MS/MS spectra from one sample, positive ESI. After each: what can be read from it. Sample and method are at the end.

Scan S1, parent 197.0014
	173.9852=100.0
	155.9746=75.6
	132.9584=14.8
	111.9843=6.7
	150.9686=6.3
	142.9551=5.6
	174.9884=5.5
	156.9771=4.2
Likely inorganic or metal-containing ion. (p = 0.80). Observed at 13.9 min.

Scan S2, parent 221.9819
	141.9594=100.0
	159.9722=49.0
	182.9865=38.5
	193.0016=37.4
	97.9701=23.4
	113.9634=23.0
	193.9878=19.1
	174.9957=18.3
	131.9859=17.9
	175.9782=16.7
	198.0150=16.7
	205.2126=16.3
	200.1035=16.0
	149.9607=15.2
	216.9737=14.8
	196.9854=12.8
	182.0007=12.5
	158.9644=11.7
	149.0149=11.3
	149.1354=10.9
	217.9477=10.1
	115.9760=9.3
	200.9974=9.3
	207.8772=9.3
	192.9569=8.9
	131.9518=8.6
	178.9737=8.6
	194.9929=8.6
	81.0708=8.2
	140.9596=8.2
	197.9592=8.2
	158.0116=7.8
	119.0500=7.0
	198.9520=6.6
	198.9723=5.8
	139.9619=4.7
Mass differences fit CO to 193.9878. No formula scored well. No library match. Observed at 13.9 min.

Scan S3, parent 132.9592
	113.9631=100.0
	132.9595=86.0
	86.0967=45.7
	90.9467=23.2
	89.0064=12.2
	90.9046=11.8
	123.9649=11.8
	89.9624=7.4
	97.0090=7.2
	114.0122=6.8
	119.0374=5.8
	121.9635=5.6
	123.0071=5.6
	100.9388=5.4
Likely inorganic or metal-containing ion. (p = 0.80). Observed at 13.9 min.

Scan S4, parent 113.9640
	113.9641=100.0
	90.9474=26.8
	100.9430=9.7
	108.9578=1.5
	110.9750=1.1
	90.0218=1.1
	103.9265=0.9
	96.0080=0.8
Likely iron adduct ion: FeC2H4NO+. (p = 0.96). Observed at 14.1 min.

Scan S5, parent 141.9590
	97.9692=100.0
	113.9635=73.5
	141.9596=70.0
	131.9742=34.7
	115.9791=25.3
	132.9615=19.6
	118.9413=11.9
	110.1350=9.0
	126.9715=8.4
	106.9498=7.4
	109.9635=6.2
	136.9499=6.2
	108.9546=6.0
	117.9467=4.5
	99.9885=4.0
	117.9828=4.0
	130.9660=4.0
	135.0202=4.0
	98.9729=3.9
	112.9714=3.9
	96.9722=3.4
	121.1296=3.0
Likely inorganic or metal-containing ion. (p = 0.80). Observed at 14.1 min.

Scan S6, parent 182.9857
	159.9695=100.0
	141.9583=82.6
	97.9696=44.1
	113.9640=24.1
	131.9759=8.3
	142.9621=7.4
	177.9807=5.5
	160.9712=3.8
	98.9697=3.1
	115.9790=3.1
Likely inorganic or metal-containing ion. (p = 0.80). Observed at 14.1 min.

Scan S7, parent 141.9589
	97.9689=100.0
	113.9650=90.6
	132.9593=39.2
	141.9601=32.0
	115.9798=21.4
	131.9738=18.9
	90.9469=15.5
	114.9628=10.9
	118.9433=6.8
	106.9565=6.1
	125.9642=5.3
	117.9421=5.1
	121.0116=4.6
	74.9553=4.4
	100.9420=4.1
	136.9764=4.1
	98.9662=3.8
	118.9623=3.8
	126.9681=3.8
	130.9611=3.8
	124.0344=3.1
Likely inorganic or metal-containing ion. (p = 0.80). Observed at 14.1 min.

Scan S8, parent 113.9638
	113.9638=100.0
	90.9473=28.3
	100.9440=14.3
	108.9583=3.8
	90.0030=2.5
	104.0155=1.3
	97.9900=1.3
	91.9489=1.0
Likely inorganic or metal-containing ion. (p = 0.80). Observed at 14.1 min.

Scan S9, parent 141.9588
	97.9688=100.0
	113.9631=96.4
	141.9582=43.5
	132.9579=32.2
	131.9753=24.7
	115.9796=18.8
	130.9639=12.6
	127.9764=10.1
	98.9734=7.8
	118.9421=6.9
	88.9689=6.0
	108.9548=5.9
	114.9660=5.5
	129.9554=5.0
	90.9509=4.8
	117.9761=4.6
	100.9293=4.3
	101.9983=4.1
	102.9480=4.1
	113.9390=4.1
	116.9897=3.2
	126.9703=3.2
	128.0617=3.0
Likely inorganic or metal-containing ion. (p = 0.80). Observed at 14.1 min.

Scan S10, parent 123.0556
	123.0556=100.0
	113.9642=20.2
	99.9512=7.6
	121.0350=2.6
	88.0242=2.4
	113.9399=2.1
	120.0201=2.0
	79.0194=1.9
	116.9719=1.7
Best ion formula, uncertain: C6H7N2O+. Observed at 14.2 min.

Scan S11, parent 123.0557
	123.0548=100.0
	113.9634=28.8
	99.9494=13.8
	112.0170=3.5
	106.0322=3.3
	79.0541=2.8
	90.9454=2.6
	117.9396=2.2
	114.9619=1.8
Best ion formula, uncertain: C6H7N2O+. Observed at 14.2 min.

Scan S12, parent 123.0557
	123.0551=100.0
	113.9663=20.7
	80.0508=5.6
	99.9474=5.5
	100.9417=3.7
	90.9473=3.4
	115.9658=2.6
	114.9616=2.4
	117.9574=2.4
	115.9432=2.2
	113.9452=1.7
Best ion formula, uncertain: C6H7N2O+. Observed at 14.2 min.

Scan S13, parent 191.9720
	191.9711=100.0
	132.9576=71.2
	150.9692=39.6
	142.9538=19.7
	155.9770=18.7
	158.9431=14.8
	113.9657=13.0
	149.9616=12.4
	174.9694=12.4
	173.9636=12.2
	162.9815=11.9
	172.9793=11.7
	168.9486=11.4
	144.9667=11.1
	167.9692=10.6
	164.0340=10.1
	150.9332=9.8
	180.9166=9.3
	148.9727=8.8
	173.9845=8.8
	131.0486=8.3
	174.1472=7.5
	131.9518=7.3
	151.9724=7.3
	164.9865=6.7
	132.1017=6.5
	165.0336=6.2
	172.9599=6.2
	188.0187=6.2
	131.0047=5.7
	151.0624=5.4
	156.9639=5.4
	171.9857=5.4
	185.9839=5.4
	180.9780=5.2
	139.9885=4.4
Mass differences fit C2H2O to 149.9616, C2H4O2 to 131.9518. No formula scored well. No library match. Observed at 14.2 min.

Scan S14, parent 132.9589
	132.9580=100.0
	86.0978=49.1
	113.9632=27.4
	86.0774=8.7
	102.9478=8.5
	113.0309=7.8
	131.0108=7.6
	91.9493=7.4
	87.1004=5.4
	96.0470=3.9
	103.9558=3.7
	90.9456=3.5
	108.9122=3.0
Likely iron adduct ion: FeC2H5O3+. A better scan would help confirm this. (p = 0.95). Observed at 14.2 min.

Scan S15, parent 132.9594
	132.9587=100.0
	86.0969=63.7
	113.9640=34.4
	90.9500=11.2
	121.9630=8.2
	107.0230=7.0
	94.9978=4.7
Likely inorganic or metal-containing ion. (p = 0.80). Observed at 14.2 min.

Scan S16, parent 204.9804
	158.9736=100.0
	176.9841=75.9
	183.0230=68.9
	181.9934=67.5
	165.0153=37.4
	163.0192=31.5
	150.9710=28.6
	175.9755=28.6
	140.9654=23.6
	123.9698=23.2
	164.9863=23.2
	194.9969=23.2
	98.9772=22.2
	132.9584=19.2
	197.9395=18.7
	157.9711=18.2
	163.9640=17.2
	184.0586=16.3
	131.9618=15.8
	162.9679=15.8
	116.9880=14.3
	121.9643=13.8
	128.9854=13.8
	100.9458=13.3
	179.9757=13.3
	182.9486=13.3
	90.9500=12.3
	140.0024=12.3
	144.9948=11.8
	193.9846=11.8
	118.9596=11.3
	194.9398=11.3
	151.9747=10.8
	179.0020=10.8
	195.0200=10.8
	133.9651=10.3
Mass differences fit CO to 176.9841, CH2O2 to 158.9736, CH2O2 + H2O to 140.9654. No formula scored well. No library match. Observed at 14.3 min.

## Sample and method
Acquired on: maXis
Preparation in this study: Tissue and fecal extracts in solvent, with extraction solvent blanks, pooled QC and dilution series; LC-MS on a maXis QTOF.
Run details: run type: pooled QC
Study: CalTech murine model autism study
Accession: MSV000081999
